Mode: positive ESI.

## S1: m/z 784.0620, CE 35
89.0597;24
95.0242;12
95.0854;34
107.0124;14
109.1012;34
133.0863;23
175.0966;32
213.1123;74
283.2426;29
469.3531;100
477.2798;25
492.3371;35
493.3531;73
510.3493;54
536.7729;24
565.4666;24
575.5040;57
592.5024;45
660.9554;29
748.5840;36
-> Small ions: 109.1012 C8H13+, 95.0854 C7H11+, 95.0242 C4H3N2O+, 89.0597 C4H9O2+. Often a marker: 89.0597 (polyethylene glycol unit); isomers are possible. The spectrum may be mixed. RT = 378 s

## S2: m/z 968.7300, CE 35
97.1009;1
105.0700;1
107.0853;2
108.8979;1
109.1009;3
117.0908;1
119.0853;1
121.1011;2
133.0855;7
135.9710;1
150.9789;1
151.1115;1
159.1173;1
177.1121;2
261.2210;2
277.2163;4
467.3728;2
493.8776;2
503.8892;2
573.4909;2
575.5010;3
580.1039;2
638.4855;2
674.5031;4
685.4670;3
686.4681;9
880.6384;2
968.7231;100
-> Small ions: 151.1115 C10H15O+, 121.1011 C9H13+, 119.0853 C9H11+, 117.0908 C6H13O2+, 109.1009 C8H13+, 107.0853 C8H11+, 105.0700 C8H9+, 97.1009 C7H13+. The spectrum may be mixed. RT = 379 s

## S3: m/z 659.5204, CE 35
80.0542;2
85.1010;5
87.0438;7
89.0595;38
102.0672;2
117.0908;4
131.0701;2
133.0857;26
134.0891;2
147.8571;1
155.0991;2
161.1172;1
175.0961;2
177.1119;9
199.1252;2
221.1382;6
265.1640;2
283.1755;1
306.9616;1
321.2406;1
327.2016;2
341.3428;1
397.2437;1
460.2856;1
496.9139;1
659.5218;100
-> Ion formula probably C39H72NaO6+. The spectrum may be mixed. RT = 382 s.
Fragment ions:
  85.1010 C6H13+
  87.0438 C4H7O2+
  117.0908 C6H13O2+
  131.0701 C6H11O3+
  175.0961 C8H15O4+
  265.1640 C12H25O6+
  659.5218 C39H72NaO6+ (precursor)

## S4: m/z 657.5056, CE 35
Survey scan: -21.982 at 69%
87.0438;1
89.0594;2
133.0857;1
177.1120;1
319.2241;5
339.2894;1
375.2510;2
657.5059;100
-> Small ions: 89.0594 C4H9O2+, 87.0438 C4H7O2+. Often a marker: 89.0594 (polyethylene glycol unit); isomers are possible. RT = 390 s

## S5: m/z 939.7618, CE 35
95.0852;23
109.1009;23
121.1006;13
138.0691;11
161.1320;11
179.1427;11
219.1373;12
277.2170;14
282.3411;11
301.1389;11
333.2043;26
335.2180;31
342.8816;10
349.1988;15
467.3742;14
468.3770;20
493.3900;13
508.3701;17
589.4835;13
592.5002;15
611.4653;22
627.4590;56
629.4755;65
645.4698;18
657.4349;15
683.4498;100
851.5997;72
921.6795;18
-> Small ions: 161.1320 C12H17+, 121.1006 C9H13+, 109.1009 C8H13+, 95.0852 C7H11+. The spectrum may be mixed. RT = 395 s

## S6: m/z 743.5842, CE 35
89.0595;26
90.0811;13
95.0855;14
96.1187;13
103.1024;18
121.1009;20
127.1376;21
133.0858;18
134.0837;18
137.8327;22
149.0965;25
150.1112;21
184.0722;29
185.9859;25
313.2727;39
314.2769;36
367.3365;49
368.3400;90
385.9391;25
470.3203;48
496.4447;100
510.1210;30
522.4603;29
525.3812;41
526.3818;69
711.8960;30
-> Small ions: 149.0965 C10H13O+, 121.1009 C9H13+, 95.0855 C7H11+, 89.0595 C4H9O2+. Often a marker: 89.0595 (polyethylene glycol unit); isomers are possible. RT = 402 s

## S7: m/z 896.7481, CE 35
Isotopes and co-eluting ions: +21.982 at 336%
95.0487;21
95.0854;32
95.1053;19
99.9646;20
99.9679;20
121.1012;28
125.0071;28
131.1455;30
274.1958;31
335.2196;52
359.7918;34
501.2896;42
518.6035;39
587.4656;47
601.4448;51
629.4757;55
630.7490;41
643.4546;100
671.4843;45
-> Small ions: 121.1012 C9H13+, 95.0854 C7H11+, 95.0487 C6H7O+. RT = 408 s

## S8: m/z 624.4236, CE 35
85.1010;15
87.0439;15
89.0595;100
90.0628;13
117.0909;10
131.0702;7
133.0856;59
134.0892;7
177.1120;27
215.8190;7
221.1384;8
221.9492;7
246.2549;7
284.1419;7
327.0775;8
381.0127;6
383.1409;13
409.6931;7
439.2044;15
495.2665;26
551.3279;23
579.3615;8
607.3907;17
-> Small ions: 131.0702 C6H11O3+, 117.0909 C6H13O2+, 89.0595 C4H9O2+, 87.0439 C4H7O2+, 85.1010 C6H13+. Often a marker: 89.0595 (polyethylene glycol unit); isomers are possible. The spectrum may be mixed. RT = 408 s

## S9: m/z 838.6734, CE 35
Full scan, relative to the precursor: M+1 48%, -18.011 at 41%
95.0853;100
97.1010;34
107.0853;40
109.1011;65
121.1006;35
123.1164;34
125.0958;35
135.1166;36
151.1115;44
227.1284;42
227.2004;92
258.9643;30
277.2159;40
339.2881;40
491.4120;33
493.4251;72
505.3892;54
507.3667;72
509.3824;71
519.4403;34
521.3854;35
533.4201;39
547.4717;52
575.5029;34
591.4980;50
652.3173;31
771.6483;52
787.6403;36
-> Small ions: 151.1115 C10H15O+, 135.1166 C10H15+, 125.0958 C8H13O+, 123.1164 C9H15+, 121.1006 C9H13+, 109.1011 C8H13+, 107.0853 C8H11+, 97.1010 C7H13+, 95.0853 C7H11+. RT = 412 s

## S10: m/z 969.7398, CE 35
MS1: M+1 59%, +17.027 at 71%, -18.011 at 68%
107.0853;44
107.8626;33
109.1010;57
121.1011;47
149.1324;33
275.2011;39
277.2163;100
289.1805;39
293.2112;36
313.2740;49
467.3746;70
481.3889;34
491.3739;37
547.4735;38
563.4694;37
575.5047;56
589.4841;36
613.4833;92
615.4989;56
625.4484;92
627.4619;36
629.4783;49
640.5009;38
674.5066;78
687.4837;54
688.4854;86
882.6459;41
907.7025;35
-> Small ions: 149.1324 C11H17+, 121.1011 C9H13+, 109.1010 C8H13+, 107.0853 C8H11+. RT = 425 s

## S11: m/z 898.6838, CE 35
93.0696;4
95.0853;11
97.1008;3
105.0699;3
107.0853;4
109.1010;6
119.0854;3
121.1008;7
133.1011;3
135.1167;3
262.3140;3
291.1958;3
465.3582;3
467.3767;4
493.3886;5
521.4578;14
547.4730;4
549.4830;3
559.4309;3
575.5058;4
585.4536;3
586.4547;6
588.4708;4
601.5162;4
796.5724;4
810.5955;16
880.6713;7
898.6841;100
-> Mass differences fit H2O to 880.6713. Small ions: 135.1167 C10H15+, 121.1008 C9H13+, 119.0854 C9H11+, 109.1010 C8H13+, 107.0853 C8H11+, 105.0699 C8H9+, 97.1008 C7H13+, 95.0853 C7H11+, 93.0696 C7H9+. RT = 427 s

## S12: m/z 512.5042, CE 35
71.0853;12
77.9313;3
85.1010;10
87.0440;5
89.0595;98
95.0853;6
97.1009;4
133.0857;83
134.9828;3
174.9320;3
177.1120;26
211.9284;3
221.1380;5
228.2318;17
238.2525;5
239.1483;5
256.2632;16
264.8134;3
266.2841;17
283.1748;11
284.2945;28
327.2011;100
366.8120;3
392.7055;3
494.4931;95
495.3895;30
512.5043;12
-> Ion formula C32H66NO3+; adduct and structure open. The spectrum may be mixed. RT = 428 s.
Fragment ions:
  71.0853 C5H11+
  85.1010 C6H13+
  87.0440 C4H7O2+
  95.0853 C7H11+
  97.1009 C7H13+
  228.2318 C14H30NO+
  238.2525 C16H32N+
  256.2632 C16H34NO+
  266.2841 C18H36N+
  284.2945 C18H38NO+
  494.4931 C32H64NO2+ (H2O lost)
  512.5043 C32H66NO3+ (precursor)

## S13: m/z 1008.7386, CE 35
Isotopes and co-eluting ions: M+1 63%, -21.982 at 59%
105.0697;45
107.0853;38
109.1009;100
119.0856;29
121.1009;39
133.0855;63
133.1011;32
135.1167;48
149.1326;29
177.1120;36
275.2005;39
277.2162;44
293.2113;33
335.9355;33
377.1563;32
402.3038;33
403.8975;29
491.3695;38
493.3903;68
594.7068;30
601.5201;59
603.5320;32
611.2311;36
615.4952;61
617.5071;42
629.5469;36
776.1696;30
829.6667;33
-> Small ions: 149.1326 C11H17+, 135.1167 C10H15+, 121.1009 C9H13+, 119.0856 C9H11+, 109.1009 C8H13+, 107.0853 C8H11+, 105.0697 C8H9+. RT = 430 s

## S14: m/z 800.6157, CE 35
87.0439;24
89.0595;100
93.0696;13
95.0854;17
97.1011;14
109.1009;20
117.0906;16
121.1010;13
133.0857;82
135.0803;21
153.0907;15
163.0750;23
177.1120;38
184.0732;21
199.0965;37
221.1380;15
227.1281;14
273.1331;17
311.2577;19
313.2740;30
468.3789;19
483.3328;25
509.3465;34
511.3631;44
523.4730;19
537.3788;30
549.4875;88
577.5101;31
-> Small ions: 135.0803 C9H11O+, 121.1010 C9H13+, 117.0906 C6H13O2+, 109.1009 C8H13+, 97.1011 C7H13+, 95.0854 C7H11+, 93.0696 C7H9+, 89.0595 C4H9O2+, 87.0439 C4H7O2+. Often a marker: 89.0595 (polyethylene glycol unit); isomers are possible. The spectrum may be mixed. RT = 432 s

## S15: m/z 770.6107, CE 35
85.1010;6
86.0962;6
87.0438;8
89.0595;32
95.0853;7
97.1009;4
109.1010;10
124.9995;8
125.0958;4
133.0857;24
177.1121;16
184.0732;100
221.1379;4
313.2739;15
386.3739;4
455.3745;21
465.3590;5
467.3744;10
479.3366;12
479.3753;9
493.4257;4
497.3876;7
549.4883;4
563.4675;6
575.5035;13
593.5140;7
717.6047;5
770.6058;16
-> Small ions: 109.1010 C8H13+, 95.0853 C7H11+, 89.0595 C4H9O2+, 87.0438 C4H7O2+, 86.0962 C5H12N+, 85.1010 C6H13+. Often a marker: 89.0595 (polyethylene glycol unit); isomers are possible. The spectrum may be mixed. RT = 440 s

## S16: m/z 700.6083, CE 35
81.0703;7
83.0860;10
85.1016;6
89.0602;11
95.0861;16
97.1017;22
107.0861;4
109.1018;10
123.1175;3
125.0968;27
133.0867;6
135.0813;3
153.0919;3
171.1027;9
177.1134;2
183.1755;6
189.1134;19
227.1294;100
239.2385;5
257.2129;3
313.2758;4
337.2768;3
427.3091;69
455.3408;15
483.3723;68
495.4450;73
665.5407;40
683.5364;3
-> Ion formula probably C41H82NO7+. The spectrum may be mixed. RT = 454 s

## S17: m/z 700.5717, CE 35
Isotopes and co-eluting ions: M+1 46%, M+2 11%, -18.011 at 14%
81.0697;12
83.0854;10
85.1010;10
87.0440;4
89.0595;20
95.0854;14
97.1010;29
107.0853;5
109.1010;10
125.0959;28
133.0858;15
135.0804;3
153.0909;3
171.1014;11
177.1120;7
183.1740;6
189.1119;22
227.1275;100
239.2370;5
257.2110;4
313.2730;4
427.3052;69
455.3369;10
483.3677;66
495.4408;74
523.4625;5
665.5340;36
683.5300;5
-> Ion formula probably C40H78NO8+. RT = 457 s.
Fragment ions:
  81.0697 C6H9+
  83.0854 C6H11+
  85.1010 C6H13+
  87.0440 C4H7O2+
  95.0854 C7H11+
  97.1010 C7H13+
  107.0853 C8H11+
  109.1010 C8H13+
  125.0959 C8H13O+
  171.1014 C9H15O3+
  183.1740 C12H23O+
  189.1119 C9H17O4+
  227.1275 C12H19O4+
  239.2370 C16H31O+
  257.2110 C15H29O3+
  427.3052 C24H43O6+
  455.3369 C26H47O6+
  483.3677 C28H51O6+
  495.4408 C31H59O4+
  665.5340 C40H73O7+ (H2O + NH3 lost)

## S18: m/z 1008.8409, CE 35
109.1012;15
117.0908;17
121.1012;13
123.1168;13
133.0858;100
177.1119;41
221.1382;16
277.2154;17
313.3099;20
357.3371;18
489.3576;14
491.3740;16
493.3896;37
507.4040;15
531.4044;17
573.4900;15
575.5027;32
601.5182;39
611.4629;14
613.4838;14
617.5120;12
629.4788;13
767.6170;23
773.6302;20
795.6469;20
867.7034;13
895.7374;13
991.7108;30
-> Small ions: 123.1168 C9H15+, 121.1012 C9H13+, 117.0908 C6H13O2+, 109.1012 C8H13+. The spectrum may be mixed. RT = 462 s

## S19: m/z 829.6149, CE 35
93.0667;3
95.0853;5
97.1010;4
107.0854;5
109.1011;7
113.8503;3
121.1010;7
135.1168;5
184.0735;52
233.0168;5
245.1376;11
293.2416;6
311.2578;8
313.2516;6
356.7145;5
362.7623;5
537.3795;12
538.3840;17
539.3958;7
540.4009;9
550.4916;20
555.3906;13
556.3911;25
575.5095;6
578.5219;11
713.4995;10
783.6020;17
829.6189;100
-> Small ions: 135.1168 C10H15+, 121.1010 C9H13+, 109.1011 C8H13+, 107.0854 C8H11+, 97.1010 C7H13+, 95.0853 C7H11+. The spectrum may be mixed. RT = 465 s

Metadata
Organism or sample type: Homo sapiens
Instrument: Obitrap ID-X Tribrid
Decomposition stage: Fresh
Time: 2-10 days (fresh, pre-placement)
Method: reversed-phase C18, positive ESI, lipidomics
Clinical group: deceased body donor
Material: tibial bone
Project: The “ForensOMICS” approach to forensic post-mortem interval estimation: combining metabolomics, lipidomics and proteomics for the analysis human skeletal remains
